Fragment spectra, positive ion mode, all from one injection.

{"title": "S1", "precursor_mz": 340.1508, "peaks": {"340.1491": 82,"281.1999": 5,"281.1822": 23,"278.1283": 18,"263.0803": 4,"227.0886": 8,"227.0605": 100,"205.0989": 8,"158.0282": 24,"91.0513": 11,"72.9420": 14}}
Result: Tentative composition C15H22N3O6+. Another ion of the same compound would help confirm this. Some main peaks are unassigned, so the spectrum may be mixed. It comes off at 4.7 min.

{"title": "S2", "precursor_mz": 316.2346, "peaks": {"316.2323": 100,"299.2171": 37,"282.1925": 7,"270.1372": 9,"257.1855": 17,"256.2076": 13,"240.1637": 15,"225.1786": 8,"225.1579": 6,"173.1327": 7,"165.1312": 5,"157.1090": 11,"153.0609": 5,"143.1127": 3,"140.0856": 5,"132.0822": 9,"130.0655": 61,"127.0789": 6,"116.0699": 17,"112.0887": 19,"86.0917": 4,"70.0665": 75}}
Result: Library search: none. No formula scored well. Small ions: 116.0699 C5H10NO2+. It comes off at 4.8 min.

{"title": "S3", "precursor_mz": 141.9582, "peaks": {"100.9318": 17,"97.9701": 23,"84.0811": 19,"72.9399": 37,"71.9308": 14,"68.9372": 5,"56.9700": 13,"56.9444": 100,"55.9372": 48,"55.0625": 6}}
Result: Likely inorganic or metal-containing ion. Confidence 0.80. It comes off at 4.8 min.

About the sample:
Source given for the study: vinegar
Mass spectrometer: Agilent 5977B,  TripleTOF5600
Sample: material: commercial vinegar
Dataset: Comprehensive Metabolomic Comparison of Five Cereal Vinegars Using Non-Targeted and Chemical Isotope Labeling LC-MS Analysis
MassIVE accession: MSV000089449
